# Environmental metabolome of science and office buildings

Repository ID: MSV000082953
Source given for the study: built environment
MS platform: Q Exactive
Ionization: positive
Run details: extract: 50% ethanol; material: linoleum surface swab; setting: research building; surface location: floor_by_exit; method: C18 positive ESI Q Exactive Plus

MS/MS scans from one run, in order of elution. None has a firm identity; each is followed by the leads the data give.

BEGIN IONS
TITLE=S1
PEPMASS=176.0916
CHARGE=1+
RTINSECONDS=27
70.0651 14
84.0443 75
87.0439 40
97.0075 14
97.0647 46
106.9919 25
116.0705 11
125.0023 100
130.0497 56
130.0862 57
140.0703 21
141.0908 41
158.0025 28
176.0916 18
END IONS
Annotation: C7H14NO4+; most likely C7H13NO4 as [M+H]+. No structure assigned. Class: Carboxylic acids and derivatives.
Fragment ions: 70.0651 C4H8N+ (loss of C3H6O4); 84.0443 C4H6NO+ (loss of C3H8O3); 87.0439 C4H7O2+ (loss of C3H7NO2); 97.0647 C6H9O+ (loss of CH5NO3); 116.0705 C5H10NO2+ (loss of C2H4O2); 130.0497 C5H8NO3+ (loss of C2H6O); 130.0862 C6H12NO2+ (loss of CH2O2); 140.0703 C7H10NO2+ (loss of 2 H2O); 176.0916 C7H14NO4+ precursor
Chance of each structure for C7H13NO4 [M+H]+: 0.38 Poly(gamma-ethyl L-glutamate), CCOC(=O)CCC(N)C(=O)O; 0.13 dimethyl 2-aminopentanedioate, COC(=O)CCC(N)C(=O)OC; 0.49 not listed

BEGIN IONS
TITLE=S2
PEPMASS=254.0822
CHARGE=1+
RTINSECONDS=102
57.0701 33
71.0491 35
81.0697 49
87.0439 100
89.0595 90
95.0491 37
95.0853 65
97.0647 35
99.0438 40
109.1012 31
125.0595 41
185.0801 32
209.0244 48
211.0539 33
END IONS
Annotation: Losses from the precursor: C2H7N to 209.0244. By mass alone: 99.0438 C5H7O2+, 97.0647 C6H9O+, 95.0491 C6H7O+, 89.0595 C4H9O2+, 87.0439 C4H7O2+, 71.0491 C4H7O+, 57.0701 C4H9+. No confident formula. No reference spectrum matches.

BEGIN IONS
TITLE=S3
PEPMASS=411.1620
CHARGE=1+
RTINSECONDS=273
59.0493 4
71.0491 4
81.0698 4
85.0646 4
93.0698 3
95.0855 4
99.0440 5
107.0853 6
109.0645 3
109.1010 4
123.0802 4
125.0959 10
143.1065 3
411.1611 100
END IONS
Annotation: C18H28NaO9+; most likely C18H28O9 as [M+Na]+. No structure assigned. This ion alone may not settle the call.
Fragment ions: 59.0493 C3H7O+; 71.0491 C4H7O+; 81.0698 C6H9+; 85.0646 C5H9O+; 93.0698 C7H9+; 95.0855 C7H11+; 99.0440 C5H7O2+; 107.0853 C8H11+; 109.0645 C7H9O+; 109.1010 C8H13+; 123.0802 C8H11O+; 125.0959 C8H13O+; 143.1065 C8H15O2+; 411.1611 C18H28NaO9+ precursor
